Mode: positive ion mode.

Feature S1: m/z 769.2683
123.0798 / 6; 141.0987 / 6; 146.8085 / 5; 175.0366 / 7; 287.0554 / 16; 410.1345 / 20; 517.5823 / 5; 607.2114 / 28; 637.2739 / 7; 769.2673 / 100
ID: The ion is C37H46NaO16+. A better scan would help confirm this. Eluted at 4.8 min.

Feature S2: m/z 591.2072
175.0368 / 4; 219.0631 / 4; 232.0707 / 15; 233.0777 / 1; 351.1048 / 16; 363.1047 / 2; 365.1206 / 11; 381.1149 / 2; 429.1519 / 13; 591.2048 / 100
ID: [M+Na]+ of C27H36O13; a weak lead is Citrusin B, COc1cc(C(O)C(CO)Oc2c(OC)cc(C=CCO)cc2OC)ccc1OC1OC(CO)C(O)C(O)C1O or something close to it. Likely class: Lignan glycosides. Eluted at 4.3 min.
Structure candidates for C27H36O13 [M+Na]+, most likely first: Citrusin B, COc1cc(C(O)C(CO)Oc2c(OC)cc(C=CCO)cc2OC)ccc1OC1OC(CO)C(O)C(O)C1O (61%); not listed (39%)
Fragment ions: 175.0368 = C8H8NaO3+; 219.0631 = C10H12NaO4+; 232.0707 = C11H13NaO4+•; 233.0777 = C11H14NaO4+; 351.1048 = C15H20NaO8+; 363.1047 = C16H20NaO8+; 365.1206 = C16H22NaO8+; 381.1149 = C16H22NaO9+; 429.1519 = C21H26NaO8+; 591.2048 = C27H36NaO13+ precursor

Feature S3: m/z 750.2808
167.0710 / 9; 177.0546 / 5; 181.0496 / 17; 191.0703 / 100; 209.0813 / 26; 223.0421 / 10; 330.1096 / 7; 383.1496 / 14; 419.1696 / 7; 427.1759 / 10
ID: Ion C32H48NO19+, likely [M+NH4]+ of C32H44O19; structure open. A better scan would help confirm this. Eluted at 4.6 min.
Fragment ions: 167.0710 = C9H11O3+; 177.0546 = C10H9O3+; 181.0496 = C9H9O4+; 191.0703 = C11H11O3+; 209.0813 = C11H13O4+; 383.1496 = C22H23O6+; 419.1696 = C22H27O8+

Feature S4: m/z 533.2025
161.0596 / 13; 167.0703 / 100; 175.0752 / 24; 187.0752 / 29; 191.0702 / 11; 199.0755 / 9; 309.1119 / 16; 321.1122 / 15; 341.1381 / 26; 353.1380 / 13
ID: [M+H-H2O]+ of C27H34O12; a weak lead is COc1cc(C2Oc3c(OC)cc(C=CCO)cc3C2COC2OC(CO)C(O)C(O)C2O)cc(OC)c1O or something close to it. Likely class: 2-arylbenzofuran flavonoids. Eluted at 4.4 min.
Fragment ions: 161.0596 = C10H9O2+; 167.0703 = C9H11O3+; 175.0752 = C11H11O2+; 187.0752 = C12H11O2+; 191.0702 = C11H11O3+; 199.0755 = C13H11O2+; 309.1119 = C19H17O4+; 321.1122 = C20H17O4+; 341.1381 = C20H21O5+; 353.1380 = C21H21O5+

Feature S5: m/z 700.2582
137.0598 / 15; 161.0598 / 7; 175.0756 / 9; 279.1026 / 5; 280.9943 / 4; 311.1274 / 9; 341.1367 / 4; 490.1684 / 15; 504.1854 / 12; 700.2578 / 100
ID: Formula candidates: C28H47NO17P+ (75% of fragment height); C33H43NNaO14+ (75% of fragment height). Eluted at 4.3 min.

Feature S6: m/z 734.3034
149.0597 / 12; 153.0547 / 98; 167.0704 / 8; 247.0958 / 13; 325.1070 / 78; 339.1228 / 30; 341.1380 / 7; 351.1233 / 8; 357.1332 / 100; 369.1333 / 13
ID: Ion C36H48NO15+, likely [M+NH4]+ of C36H44O15; structure open. A better scan would help confirm this. Eluted at 4.7 min.
Fragment ions: 149.0597 = C9H9O2+; 153.0547 = C8H9O3+; 167.0704 = C9H11O3+; 247.0958 = C14H15O4+; 325.1070 = C19H17O5+; 339.1228 = C20H19O5+; 341.1380 = C20H21O5+; 351.1233 = C21H19O5+; 357.1332 = C20H21O6+; 369.1333 = C21H21O6+

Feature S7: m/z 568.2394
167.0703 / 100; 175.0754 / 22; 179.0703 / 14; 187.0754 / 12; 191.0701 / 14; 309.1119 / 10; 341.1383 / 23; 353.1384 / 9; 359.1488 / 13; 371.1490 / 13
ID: [M+NH4]+ of C27H34O12; a weak lead is Scorzonoside, COc1cc(C2Oc3c(OC)cc(C=CCO)cc3C2CO)cc(OC)c1OC1OC(CO)C(O)C(O)C1O or something close to it. Likely class: 2-arylbenzofuran flavonoids. Eluted at 4.4 min.
Structure candidates for C27H34O12 [M+NH4]+, most likely first: Scorzonoside, COc1cc(C2Oc3c(OC)cc(C=CCO)cc3C2CO)cc(OC)c1OC1OC(CO)C(O)C(O)C1O (13%); COc1cc(C2Oc3c(OC)cc(C=CCO)cc3C2COC2OC(CO)C(O)C(O)C2O)cc(OC)c1O (4%); not listed (83%)
Fragment ions: 167.0703 = C9H11O3+; 175.0754 = C11H11O2+; 179.0703 = C10H11O3+; 187.0754 = C12H11O2+; 191.0701 = C11H11O3+; 309.1119 = C19H17O4+; 341.1383 = C20H21O5+; 359.1488 = C20H23O6+; 371.1490 = C21H23O6+

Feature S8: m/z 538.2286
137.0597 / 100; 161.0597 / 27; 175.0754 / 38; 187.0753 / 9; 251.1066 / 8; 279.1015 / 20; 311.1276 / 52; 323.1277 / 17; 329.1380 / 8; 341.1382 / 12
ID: [M+NH4]+ of C26H32O11; a weak lead is COc1cc(C2Oc3c(OC)cc(C=CCO)cc3C2COC2OC(CO)C(O)C(O)C2O)ccc1O or something close to it. Likely class: 2-arylbenzofuran flavonoids. Eluted at 4.4 min.
Structure candidates for C26H32O11 [M+NH4]+, most likely first: Dehydrodiconiferyl alcohol 4-O-beta-D-glucopyranoside, COc1cc(C2Oc3c(OC)cc(C=CCO)cc3C2CO)ccc1OC1OC(CO)C(O)C(O)C1O (30%); COc1cc(C2Oc3c(OC)cc(C=CCO)cc3C2COC2OC(CO)C(O)C(O)C2O)ccc1O (5%); COc1cc(C2Oc3c(OC)cc(C=CCOC4OC(CO)C(O)C(O)C4O)cc3C2CO)ccc1O (5%); not listed (60%)
Fragment ions: 137.0597 = C8H9O2+; 161.0597 = C10H9O2+; 175.0754 = C11H11O2+; 187.0753 = C12H11O2+; 251.1066 = C17H15O2+; 279.1015 = C18H15O3+; 311.1276 = C19H19O4+; 329.1380 = C19H21O5+; 341.1382 = C20H21O5+

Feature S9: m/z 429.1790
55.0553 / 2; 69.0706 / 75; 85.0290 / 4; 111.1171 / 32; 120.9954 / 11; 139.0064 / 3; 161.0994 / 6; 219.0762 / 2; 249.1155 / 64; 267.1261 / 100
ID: Formula candidates: C17H33O10S+ (81% of fragment height). Neutral losses: C6H10O5 to 267.1261, C6H12O6 to 249.1155. Small ions: 111.1171 C8H15+, 69.0706 C5H9+. Eluted at 4.4 min.

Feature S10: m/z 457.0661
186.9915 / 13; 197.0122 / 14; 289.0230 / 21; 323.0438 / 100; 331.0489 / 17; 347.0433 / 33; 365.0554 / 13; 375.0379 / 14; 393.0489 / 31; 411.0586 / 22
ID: Reads as metal adduct ion. Eluted at 4.2 min.

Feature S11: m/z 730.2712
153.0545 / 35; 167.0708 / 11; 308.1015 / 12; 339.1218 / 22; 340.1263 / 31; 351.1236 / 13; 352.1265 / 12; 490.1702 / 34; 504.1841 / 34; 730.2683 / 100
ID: Small ions: 167.0708 C9H11O3+, 153.0545 C8H9O3+. Eluted at 4.7 min.

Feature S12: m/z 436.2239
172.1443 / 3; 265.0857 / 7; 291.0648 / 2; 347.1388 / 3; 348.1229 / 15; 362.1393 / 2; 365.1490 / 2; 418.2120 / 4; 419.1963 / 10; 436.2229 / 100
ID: Ion C25H30N3O4+, likely [M+H]+ of C25H29N3O4; structure open. Eluted at 4.2 min.
Structure candidates for C25H29N3O4 [M+H]+, most likely first: Cadabicine, O=C1C=Cc2ccc(O)c(c2)Oc2ccc(cc2)C=CC(=O)NCCCNCCCCN1 (21%); O=C1C=Cc2ccc(cc2)Oc2cc(ccc2O)C=CC(=O)NCCCNCCCCN1 (in silico) (8%); not listed (71%)
Fragment ions: 172.1443 = C8H18N3O+; 265.0857 = C17H13O3+; 291.0648 = C18H11O4+; 347.1388 = C21H19N2O3+ (loss of C4H11NO); 348.1229 = C21H18NO4+ (loss of C4H12N2); 362.1393 = C22H20NO4+ (loss of C3H10N2); 365.1490 = C21H21N2O4+ (loss of C4H9N); 418.2120 = C25H28N3O3+ (loss of H2O); 419.1963 = C25H27N2O4+ (loss of NH3); 436.2229 = C25H30N3O4+ precursor

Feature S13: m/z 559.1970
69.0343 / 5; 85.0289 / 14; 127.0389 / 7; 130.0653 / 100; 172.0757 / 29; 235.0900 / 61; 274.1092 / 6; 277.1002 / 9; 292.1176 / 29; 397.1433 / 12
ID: Neutral losses: C6H10O5 to 397.1433, C12H20O10 to 235.0900. Small ions: 130.0653 C9H8N+, 127.0389 C6H7O3+, 85.0289 C4H5O2+. Commonly read as 130.0653 (indole methylene), though other structures fit. Eluted at 4.8 min.

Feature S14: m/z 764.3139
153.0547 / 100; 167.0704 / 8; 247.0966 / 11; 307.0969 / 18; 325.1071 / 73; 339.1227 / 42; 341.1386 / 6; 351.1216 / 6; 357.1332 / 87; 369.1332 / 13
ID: [M+NH4]+ of C37H46O16; a weak lead is COc1cc(C(O)C(CO)Oc2c(OC)cc(C3Oc4c(OC)cc(C=CCO)cc4C3COC3OC(CO)C(O)C(O)C3O)cc2OC)ccc1O or something close to it. Likely class: 2-arylbenzofuran flavonoids. Eluted at 4.7 min.
Structure candidates for C37H46O16 [M+NH4]+, most likely first: COc1cc(C(O)C(CO)Oc2c(OC)cc(C3Oc4c(OC)cc(C=CCO)cc4C3COC3OC(CO)C(O)C(O)C3O)cc2OC)ccc1O (13%); COc1cc(C(O)C(CO)Oc2c(OC)cc(C3Oc4c(OC)cc(C=CCO)cc4C3CO)cc2OC)ccc1OC1OC(CO)C(O)C(O)C1O (in silico) (3%); not listed (84%)
Fragment ions: 153.0547 = C8H9O3+; 167.0704 = C9H11O3+; 247.0966 = C14H15O4+; 307.0969 = C19H15O4+; 325.1071 = C19H17O5+; 339.1227 = C20H19O5+; 341.1386 = C20H21O5+; 351.1216 = C21H19O5+; 357.1332 = C20H21O6+; 369.1332 = C21H21O6+

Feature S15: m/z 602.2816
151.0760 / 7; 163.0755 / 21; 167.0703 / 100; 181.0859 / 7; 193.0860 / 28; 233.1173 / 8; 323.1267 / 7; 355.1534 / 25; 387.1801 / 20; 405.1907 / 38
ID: [M+NH4]+ of C28H40O13; a weak lead is COc1cc(CC(CO)C(COC2OC(CO)C(O)C(O)C2O)Cc2cc(OC)c(O)c(OC)c2)cc(OC)c1O or something close to it. Likely class: Lignan glycosides. Eluted at 4.3 min.
Structure candidates for C28H40O13 [M+NH4]+, most likely first: COc1cc(CC(CO)C(COC2OC(CO)C(O)C(O)C2O)Cc2cc(OC)c(O)c(OC)c2)cc(OC)c1O (23%); COCC(Cc1cc(OC)c(O)c(OC)c1)C(COC1OC(CO)C(O)C(O)C1O)Cc1cc(O)c(O)c(OC)c1 (4%); COc1cc(CC(CO)C(CO)Cc2cc(OC)c(OC3OC(CO)C(O)C(O)C3O)c(OC)c2)cc(OC)c1O (3%); not listed (70%)
Fragment ions: 151.0760 = C9H11O2+; 163.0755 = C10H11O2+; 167.0703 = C9H11O3+; 181.0859 = C10H13O3+; 193.0860 = C11H13O3+; 233.1173 = C14H17O3+; 323.1267 = C20H19O4+; 405.1907 = C22H29O7+

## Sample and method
Sample origin: Capparis spinosa
Mass spectrometer: Orbitrap Fusion
Setting: botanical garden, adult live plants
Material: leaf
Data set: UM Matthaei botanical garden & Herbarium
Tags: Plant peptides
MassIVE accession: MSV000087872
